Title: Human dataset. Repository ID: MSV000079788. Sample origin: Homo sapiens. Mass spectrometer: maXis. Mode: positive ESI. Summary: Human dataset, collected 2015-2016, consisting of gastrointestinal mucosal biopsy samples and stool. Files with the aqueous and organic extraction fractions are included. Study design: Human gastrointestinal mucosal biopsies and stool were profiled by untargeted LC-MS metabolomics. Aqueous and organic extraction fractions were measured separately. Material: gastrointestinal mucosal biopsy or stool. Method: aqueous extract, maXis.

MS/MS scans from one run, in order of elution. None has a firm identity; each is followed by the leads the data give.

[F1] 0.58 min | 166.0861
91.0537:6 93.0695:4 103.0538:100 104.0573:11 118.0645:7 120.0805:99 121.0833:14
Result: Tentatively Phenylalanine, NC(Cc1ccccc1)C(=O)O (C9H11NO2, [M+H]+).
Chance of each structure for C9H11NO2 [M+H]+: 0.67 Phenylalanine, NC(Cc1ccccc1)C(=O)O | 0.33 none of these

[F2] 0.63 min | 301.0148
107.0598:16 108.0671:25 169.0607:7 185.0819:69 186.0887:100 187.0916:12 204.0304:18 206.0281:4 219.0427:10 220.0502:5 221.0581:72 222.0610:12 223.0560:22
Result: Tentative formulas, best first: C10H10ClN4O3S+ (score 0.18, explains 72%). Losses from the precursor: SO3 to 221.0581.

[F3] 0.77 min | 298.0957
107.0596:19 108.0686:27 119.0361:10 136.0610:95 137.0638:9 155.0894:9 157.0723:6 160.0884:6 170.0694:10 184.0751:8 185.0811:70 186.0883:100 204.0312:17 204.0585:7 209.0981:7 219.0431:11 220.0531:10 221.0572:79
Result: Best ion formula, uncertain: C11H16N5O3S+. A better scan would help confirm this.

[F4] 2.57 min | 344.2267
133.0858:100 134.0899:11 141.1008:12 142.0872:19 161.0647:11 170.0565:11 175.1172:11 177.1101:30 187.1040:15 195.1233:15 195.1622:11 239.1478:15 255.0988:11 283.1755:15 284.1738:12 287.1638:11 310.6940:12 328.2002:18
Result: Tentatively heptaethylene glycol, OCCOCCOCCOCCOCCOCCOCCO (C14H30O8, [M+NH4]+).

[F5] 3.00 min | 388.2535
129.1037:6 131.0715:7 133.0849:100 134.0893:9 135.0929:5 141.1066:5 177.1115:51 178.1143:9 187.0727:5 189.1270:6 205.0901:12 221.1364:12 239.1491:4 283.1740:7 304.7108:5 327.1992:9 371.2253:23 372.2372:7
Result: [M+NH4]+ of C16H34O9, probably Octaethylene glycol, OCCOCCOCCOCCOCCOCCOCCOCCO. Likely class: Organooxygen compounds.
Chance of each structure for C16H34O9 [M+NH4]+: 0.86 Octaethylene glycol, OCCOCCOCCOCCOCCOCCOCCOCCO | 0.14 none of these

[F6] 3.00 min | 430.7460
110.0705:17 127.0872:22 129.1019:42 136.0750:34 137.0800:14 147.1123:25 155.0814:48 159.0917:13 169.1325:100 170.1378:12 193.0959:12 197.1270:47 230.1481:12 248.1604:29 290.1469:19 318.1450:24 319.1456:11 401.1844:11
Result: By mass alone: 127.0872 C6H11N2O+.

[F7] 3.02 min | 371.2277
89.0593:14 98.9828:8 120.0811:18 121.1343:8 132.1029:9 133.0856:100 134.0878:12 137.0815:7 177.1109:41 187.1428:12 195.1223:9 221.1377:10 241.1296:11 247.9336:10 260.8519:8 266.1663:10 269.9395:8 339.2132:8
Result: By mass alone: 120.0811 C8H10N+, 89.0593 C4H9O2+. Possible markers: 120.0811 (phenylalanine immonium).

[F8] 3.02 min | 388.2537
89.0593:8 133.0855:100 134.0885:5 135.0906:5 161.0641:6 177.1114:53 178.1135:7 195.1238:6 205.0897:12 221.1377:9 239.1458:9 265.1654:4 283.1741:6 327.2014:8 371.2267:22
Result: [M+NH4]+ of C16H34O9, probably Octaethylene glycol, OCCOCCOCCOCCOCCOCCOCCOCCO. Likely class: Organooxygen compounds.
Chance of each structure for C16H34O9 [M+NH4]+: 0.87 Octaethylene glycol, OCCOCCOCCOCCOCCOCCOCCOCCO | 0.13 none of these

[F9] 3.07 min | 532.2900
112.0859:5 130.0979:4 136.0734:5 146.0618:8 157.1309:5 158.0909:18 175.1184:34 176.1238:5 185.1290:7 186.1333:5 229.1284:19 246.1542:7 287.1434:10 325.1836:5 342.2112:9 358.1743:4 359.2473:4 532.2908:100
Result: Best ion formula, uncertain: C22H42N7O6S+.

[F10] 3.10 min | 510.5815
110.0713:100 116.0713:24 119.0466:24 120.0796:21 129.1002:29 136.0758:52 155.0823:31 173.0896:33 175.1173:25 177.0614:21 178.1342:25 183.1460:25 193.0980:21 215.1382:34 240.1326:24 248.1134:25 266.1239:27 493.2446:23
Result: By mass alone: 116.0713 C5H10NO2+.

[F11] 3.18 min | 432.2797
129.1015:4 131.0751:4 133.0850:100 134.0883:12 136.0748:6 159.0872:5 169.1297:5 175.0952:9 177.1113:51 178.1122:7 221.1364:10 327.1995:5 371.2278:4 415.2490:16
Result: [M+NH4]+ of C18H38O10, probably Nonaethylene glycol, OCCOCCOCCOCCOCCOCCOCCOCCOCCO. Likely class: Organooxygen compounds.
Chance of each structure for C18H38O10 [M+NH4]+: 0.75 Nonaethylene glycol, OCCOCCOCCOCCOCCOCCOCCOCCOCCO | 0.25 none of these

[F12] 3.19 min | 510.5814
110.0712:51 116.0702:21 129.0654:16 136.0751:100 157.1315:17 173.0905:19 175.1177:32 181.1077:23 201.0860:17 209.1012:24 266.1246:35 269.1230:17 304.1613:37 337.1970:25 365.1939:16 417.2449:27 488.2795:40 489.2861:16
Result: By mass alone: 116.0702 C5H10NO2+.

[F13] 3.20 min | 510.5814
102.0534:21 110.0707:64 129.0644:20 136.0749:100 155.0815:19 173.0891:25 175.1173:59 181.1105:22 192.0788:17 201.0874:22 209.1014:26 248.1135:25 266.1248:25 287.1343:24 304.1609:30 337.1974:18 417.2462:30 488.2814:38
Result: Not annotated.

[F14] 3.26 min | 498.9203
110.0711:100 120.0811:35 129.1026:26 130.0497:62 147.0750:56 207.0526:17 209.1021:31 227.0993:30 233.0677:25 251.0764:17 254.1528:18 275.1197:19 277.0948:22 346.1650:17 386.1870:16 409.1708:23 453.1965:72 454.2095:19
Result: By mass alone: 147.0750 C5H11N2O3+, 130.0497 C5H8NO3+, 129.1026 C6H13N2O+, 120.0811 C8H10N+. Possible markers: 120.0811 (phenylalanine immonium).

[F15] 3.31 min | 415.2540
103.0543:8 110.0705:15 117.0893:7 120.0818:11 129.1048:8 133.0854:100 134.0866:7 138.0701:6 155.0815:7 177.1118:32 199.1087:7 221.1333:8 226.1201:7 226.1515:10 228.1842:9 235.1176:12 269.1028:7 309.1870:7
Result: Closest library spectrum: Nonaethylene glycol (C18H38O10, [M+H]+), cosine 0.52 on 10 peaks; too weak to name it. By mass alone: 103.0543 C8H7+.

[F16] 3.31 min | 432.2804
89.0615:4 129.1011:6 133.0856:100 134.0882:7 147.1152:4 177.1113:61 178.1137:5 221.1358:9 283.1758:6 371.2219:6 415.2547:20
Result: [M+NH4]+ of C18H38O10, probably Nonaethylene glycol, OCCOCCOCCOCCOCCOCCOCCOCCOCCO. Likely class: Organooxygen compounds.
Chance of each structure for C18H38O10 [M+NH4]+: 0.75 Nonaethylene glycol, OCCOCCOCCOCCOCCOCCOCCOCCOCCO | 0.25 none of these

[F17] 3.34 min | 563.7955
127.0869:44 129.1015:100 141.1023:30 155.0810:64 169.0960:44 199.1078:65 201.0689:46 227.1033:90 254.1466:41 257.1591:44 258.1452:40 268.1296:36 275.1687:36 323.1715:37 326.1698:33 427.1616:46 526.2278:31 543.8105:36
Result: By mass alone: 127.0869 C6H11N2O+.

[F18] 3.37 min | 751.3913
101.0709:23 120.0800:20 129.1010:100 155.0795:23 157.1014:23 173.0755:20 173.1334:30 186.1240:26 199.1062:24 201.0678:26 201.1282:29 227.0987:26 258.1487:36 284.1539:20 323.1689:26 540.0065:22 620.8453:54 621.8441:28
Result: By mass alone: 157.1014 C12H13+, 120.0800 C8H10N+, 101.0709 C4H9N2O+. Possible markers: 120.0800 (phenylalanine immonium).

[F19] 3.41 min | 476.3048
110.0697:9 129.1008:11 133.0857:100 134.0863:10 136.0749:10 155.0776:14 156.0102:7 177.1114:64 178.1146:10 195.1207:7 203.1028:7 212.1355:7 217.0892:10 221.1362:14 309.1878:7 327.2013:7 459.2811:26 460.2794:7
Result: [M+NH4]+ of C20H42O11, probably decaethylene glycol, OCCOCCOCCOCCOCCOCCOCCOCCOCCOCCO.
Chance of each structure for C20H42O11 [M+NH4]+: 0.78 decaethylene glycol, OCCOCCOCCOCCOCCOCCOCCOCCOCCOCCO | 0.22 none of these

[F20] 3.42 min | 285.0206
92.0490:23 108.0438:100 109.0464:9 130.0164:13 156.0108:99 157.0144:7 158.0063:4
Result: [M+H]+ of C10H9ClN4O2S, probably Sulfachloropyridazine, Nc1ccc(S(=O)(=O)Nc2ccc(Cl)nn2)cc1. Likely class: Benzene and substituted derivatives.
Chance of each structure for C10H9ClN4O2S [M+H]+: 0.78 Sulfachloropyridazine, Nc1ccc(S(=O)(=O)Nc2ccc(Cl)nn2)cc1 | 0.04 Sulfaclozine, Nc1ccc(S(=O)(=O)Nc2cncc(Cl)n2)cc1 | 0.18 none of these

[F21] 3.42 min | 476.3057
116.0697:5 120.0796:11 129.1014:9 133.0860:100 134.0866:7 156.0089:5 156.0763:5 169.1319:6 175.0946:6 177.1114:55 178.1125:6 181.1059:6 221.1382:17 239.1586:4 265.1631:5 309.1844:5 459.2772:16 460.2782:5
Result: [M+NH4]+ of C20H42O11, probably decaethylene glycol, OCCOCCOCCOCCOCCOCCOCCOCCOCCOCCO. Likely class: Organooxygen compounds.
Chance of each structure for C20H42O11 [M+NH4]+: 0.72 decaethylene glycol, OCCOCCOCCOCCOCCOCCOCCOCCOCCOCCO | 0.28 none of these

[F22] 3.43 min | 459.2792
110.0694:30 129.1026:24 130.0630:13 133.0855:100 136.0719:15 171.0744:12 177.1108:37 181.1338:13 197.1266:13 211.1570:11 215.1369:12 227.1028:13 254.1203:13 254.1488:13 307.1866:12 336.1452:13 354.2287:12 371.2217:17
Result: By mass alone: 129.1026 C6H13N2O+.

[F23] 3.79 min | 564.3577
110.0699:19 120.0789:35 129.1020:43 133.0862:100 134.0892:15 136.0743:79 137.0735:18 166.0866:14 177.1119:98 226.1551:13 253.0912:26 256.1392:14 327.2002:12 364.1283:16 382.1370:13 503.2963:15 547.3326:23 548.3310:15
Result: Best ion formula, uncertain: C24H54NO13+. Likely class: Organooxygen compounds.

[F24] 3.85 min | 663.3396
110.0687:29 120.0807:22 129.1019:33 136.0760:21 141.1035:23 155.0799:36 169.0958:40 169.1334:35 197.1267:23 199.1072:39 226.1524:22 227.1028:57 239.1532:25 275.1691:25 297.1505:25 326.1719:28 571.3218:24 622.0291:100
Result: By mass alone: 136.0760 C8H10NO+, 120.0807 C8H10N+. Possible markers: 136.0760 (tyrosine immonium), 120.0807 (phenylalanine immonium).

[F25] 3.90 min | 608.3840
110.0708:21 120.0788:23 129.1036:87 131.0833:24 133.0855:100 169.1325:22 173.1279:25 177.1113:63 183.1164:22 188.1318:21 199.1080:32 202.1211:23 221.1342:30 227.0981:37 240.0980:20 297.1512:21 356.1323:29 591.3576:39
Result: Best ion formula, uncertain: C26H58NO14+.
